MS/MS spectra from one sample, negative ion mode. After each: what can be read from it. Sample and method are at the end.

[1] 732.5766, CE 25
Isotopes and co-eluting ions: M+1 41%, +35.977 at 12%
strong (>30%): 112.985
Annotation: Composition C42H79NNaO7-; not identified further. This ion alone may not settle the call. Elutes at 12.1 min.

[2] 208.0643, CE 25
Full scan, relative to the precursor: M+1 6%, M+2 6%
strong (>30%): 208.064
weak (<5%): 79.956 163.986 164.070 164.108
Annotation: Tentatively 3[N-Morpholino]propane sulfonic acid, O=S(=O)(O)CCCN1CCOCC1 or a related isomer (C7H15NO4S, [M-H]-). Elutes at 12.2 min.

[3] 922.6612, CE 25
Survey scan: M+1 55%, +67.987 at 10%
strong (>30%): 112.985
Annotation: Tentative composition C50H91F3NO10-. This ion alone may not settle the call. Confidence 0.50. Elutes at 12.3 min.
Peak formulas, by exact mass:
- 112.985 = C2F3O2-

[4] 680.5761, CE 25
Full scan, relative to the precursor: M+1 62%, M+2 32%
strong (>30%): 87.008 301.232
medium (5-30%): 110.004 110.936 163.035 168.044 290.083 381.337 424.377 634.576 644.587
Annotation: Tentative composition C42H79ClNO3-. This ion alone may not settle the call. Elutes at 12.3 min.

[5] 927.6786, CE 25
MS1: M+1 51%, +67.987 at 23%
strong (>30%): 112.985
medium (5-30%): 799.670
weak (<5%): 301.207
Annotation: Tentative composition C49H97N2NaO10P-. This ion alone may not settle the call. Confidence 0.54. Elutes at 12.3 min.
Peak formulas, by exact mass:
- 112.985 = C2H2NaO4-
- 799.670 = C46H92N2O6P-

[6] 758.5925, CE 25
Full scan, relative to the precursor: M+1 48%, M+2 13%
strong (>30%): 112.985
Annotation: A weak lead: Cer 42:3;O2, C42H79NO3, [M+CF3COO]-. This ion alone may not settle the call. Confidence 0.52. Elutes at 12.3 min.
Peak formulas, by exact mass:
- 112.985 = C2F3O2-

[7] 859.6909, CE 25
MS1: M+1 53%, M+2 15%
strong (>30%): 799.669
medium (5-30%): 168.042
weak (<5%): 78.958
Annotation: Ion C48H96N2O8P-, likely [M+HCOO]- of C47H95N2O6P; structure open. Confidence 0.90. Elutes at 12.3 min.
Peak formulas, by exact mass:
- 168.042 = C4H11NO4P-
- 799.669 = C46H92N2O6P- loss of C2H4O2

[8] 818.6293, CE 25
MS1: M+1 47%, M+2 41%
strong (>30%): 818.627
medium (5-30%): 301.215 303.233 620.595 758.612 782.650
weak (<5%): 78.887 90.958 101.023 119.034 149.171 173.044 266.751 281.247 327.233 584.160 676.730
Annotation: Tentative composition C45H89NO9P-. A better scan would help confirm this. Elutes at 12.3 min.

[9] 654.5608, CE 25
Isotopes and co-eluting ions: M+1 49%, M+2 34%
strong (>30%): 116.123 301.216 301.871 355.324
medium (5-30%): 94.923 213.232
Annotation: Tentative composition C40H77ClNO3-. This ion alone may not settle the call. Elutes at 12.4 min.

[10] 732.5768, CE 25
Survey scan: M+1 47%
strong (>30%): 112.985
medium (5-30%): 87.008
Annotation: A weak lead: Cer 40:2;O2, C40H77NO3, [M+CF3COO]-. This ion alone may not settle the call. Confidence 0.61. Elutes at 12.4 min.
Peak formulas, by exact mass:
- 112.985 = C2F3O2-

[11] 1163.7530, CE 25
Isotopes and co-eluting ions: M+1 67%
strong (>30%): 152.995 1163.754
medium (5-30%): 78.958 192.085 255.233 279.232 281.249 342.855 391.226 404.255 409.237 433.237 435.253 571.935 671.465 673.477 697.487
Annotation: Tentative composition C61H113O16P2-. Confidence 0.53. Elutes at 12.4 min.
Peak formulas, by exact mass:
- 78.958 = O3P-
- 152.995 = C3H6O5P-
- 255.233 = C16H31O2-
- 279.232 = C18H31O2-
- 391.226 = C19H36O6P-
- 409.237 = C26H33O4-
- 433.237 = C28H33O4-
- 435.253 = C28H35O4-
- 671.465 = C37H68O8P-
- 1163.754 = C61H113O16P2- (precursor)

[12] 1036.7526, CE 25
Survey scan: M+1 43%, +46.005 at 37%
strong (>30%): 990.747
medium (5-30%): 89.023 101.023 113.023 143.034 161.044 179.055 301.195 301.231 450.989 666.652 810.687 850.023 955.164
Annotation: Tentative composition C55H106NO16-. Confidence 0.71. Elutes at 12.5 min.
Peak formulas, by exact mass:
- 89.023 = C3H5O3-
- 179.055 = C6H11O6-
- 301.195 = C23H25-
- 990.747 = C54H104NO14- loss of CH2O2

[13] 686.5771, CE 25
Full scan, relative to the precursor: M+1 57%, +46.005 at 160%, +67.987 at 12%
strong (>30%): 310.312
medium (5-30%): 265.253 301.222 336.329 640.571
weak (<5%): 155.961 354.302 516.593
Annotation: Losses from the precursor: CH2O2 to 640.571. Candidate ion formulas, none certain: C40H80NO5S- (66% of fragment height). Elutes at 12.5 min.

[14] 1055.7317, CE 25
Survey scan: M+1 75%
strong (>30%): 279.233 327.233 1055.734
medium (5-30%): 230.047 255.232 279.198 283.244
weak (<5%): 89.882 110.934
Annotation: Ion C62H104O11P-, likely [M-H]- of C62H105O11P; structure open. Class: Glycerophospholipids. Confidence 0.97. Elutes at 12.5 min.
Ranked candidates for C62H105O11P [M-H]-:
- CCC=CCC=CCC=CCC=CCC=CCC=CCCC(=O)OC(COC(=O)CCCCCCCC=CCC=CCCCCC)COP(=O)(O)OCC(CO)OC(=O)CCCCCCCCCCCCCCC 0.23
- CCC=CCC=CCC=CCC=CCC=CCC=CCCC(=O)OC(COC(=O)CCCCCCCCCCCCCCC)COP(=O)(O)OCC(CO)OC(=O)CCCCCCCC=CCC=CCCCCC 0.19
- CCC=CCC=CCC=CCC=CCC=CCC=CCCC(=O)OCC(COP(=O)(O)OCC(CO)OC(=O)CCCCCCCCCCCCCCC)OC(=O)CCCCCCCC=CCC=CCCCCC 0.10
- none of these 0.48
Peak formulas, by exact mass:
- 255.232 = C16H31O2-
- 279.233 = C18H31O2-
- 283.244 = C21H31-
- 327.233 = C22H31O2-
- 1055.734 = C62H104O11P- (precursor)

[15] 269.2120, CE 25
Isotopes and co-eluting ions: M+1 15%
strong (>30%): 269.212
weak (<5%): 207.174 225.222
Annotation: Tentative composition C16H29O3-. Confidence 0.61. Elutes at 12.5 min.
Peak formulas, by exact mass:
- 225.222 = C15H29O- loss of CO2
- 269.212 = C16H29O3- (precursor)

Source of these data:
Instrument: Thermo Q Exactive Plus Orbitrap
Run type: pooled QC
Method: negative mode, reversed phase C18
Run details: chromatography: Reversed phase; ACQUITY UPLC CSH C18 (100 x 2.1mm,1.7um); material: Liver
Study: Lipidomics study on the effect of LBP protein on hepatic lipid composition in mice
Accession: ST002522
